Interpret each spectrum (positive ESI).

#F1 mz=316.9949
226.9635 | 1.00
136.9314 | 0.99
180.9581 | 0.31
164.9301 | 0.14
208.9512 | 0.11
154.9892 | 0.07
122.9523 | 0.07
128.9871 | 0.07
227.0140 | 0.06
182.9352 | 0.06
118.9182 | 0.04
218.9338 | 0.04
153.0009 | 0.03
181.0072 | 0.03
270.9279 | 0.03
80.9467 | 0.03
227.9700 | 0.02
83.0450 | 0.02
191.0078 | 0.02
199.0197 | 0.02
Reads as inorganic or metal-containing ion. Estimated probability 0.80. It comes off at 1.9 min.

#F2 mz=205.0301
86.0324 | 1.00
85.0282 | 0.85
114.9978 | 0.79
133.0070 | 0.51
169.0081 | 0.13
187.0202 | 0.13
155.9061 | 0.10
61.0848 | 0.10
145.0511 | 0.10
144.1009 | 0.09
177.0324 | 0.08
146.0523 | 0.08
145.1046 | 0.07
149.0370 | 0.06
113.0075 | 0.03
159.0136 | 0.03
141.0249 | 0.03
Mass differences fit H2O to 187.0202, 2 H2O to 169.0081. Formula: undetermined. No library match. It comes off at 1.9 min.

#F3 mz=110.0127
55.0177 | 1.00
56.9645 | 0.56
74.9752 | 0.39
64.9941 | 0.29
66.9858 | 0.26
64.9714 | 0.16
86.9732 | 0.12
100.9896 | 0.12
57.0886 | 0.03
Reads as inorganic or metal-containing ion. Estimated probability 0.80. It comes off at 1.9 min.

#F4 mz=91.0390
63.0442 | 1.00 C2H7O2+ loss of CO
91.0389 | 0.46 C3H7O3+ (precursor)
62.9621 | 0.14
62.9812 | 0.03
Likely formula C3H6O3 ([M+H]+, ion C3H7O3+). Estimated probability 0.86. It comes off at 1.9 min.
Candidates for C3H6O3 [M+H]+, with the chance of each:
  Lactic acid, CC(O)C(=O)O 0.36
  1,1-dihydroxypropan-2-one, CC(=O)C(O)O 0.04
  not listed 0.60

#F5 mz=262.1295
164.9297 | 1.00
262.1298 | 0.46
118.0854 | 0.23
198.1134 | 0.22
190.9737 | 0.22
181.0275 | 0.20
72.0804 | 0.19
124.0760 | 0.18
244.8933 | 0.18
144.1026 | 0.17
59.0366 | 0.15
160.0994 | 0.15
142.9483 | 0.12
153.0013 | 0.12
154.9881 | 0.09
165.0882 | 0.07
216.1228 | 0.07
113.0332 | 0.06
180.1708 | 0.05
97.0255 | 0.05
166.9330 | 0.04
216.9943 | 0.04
Ion formula probably C11H20NO6+. This ion alone may not settle the call. Some main peaks are unassigned, so the spectrum may be mixed. It comes off at 2.0 min.

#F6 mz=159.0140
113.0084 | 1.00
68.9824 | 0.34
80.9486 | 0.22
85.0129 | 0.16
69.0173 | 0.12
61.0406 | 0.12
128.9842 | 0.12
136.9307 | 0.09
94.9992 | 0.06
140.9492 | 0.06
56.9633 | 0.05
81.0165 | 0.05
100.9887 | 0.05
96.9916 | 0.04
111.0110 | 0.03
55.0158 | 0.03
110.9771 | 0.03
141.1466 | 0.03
Mass differences fit CH2O2 to 113.0084, C2H2O3 to 85.0129. Formula: undetermined. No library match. It comes off at 2.0 min.

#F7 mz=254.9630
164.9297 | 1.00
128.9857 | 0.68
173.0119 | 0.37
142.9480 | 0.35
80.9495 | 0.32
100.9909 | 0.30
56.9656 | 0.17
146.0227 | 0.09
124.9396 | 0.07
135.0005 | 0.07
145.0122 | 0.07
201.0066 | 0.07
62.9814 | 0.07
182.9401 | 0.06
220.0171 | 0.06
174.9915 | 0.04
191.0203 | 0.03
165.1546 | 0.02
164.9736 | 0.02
Reads as inorganic or metal-containing ion. Estimated probability 0.80. It comes off at 2.0 min.

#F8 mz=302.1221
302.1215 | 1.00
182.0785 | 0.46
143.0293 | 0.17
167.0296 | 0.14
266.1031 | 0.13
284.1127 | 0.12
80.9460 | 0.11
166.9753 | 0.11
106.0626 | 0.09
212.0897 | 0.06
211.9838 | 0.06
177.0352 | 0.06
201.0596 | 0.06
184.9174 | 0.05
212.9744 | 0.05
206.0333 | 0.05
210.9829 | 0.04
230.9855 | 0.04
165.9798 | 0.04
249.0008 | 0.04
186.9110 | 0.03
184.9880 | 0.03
Ion formula C11H21NNaO7+; adduct and structure open. It comes off at 2.0 min.

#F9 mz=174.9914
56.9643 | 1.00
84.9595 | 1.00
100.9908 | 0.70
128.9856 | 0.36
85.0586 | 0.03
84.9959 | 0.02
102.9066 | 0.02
Likely calcium adduct ion: CaC4H7O5+. Estimated probability 0.93. It comes off at 1.9 min.

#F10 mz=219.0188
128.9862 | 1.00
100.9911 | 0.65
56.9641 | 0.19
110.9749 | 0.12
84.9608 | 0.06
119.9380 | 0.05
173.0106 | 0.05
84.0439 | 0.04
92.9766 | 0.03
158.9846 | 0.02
Likely calcium adduct ion: CaC6H11O6+. Estimated probability 0.86. It comes off at 1.9 min.

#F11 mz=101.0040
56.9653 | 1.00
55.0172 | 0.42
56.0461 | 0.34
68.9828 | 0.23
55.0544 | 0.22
Reads as inorganic or metal-containing ion. This scan alone may not settle the call. Estimated probability 0.78. It comes off at 2.0 min.

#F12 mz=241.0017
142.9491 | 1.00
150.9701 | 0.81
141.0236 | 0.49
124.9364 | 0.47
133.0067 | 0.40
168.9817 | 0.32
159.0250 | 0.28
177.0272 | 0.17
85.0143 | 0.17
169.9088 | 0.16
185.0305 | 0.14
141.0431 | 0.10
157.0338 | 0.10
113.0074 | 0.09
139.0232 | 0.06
Reads as inorganic or metal-containing ion. This scan alone may not settle the call. Estimated probability 0.78. It comes off at 1.9 min.

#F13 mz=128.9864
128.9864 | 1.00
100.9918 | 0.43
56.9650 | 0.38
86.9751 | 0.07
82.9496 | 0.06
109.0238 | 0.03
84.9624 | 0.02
Reads as inorganic or metal-containing ion. Estimated probability 0.80. It comes off at 1.9 min.

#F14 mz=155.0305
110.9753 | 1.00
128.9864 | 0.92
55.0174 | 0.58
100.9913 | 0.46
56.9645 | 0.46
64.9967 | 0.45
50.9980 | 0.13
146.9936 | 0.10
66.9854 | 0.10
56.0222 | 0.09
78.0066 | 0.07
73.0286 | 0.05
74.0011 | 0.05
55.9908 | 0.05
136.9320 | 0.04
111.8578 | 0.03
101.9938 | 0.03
Formula: undetermined. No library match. It comes off at 1.9 min.

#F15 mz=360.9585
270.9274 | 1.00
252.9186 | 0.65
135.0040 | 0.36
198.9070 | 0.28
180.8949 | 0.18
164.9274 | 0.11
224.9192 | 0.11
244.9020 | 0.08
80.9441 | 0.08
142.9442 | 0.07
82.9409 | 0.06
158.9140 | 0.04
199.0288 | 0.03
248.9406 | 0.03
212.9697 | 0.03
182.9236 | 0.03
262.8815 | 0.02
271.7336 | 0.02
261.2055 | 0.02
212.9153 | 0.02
Reads as inorganic or metal-containing ion. Estimated probability 0.80. It comes off at 2.0 min.

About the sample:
Source: Mus musculus
MS platform: 6545 Q-TOF LC/MS
Preparation in this study: BALF extracted with chloroform-methanol-water (1:3:1); LC-MS/MS on Agilent 6545 Q-TOF, Poroshell 120 SB-C18 column (2.1 x 100 mm, 2.7 um), positive electrospray.
Sample metadata: health: ARDS (acute respiratory distress syndrome); extract: chloroform-methanol-water (1:3:1); material: bronchoalveolar lavage fluid; treatment: sham; latitude and longitude as deposited: 40.00 N, 83.02 W
Dataset: Untargeted metabolomics of mice BALF (treatment of ARDS with EVs)
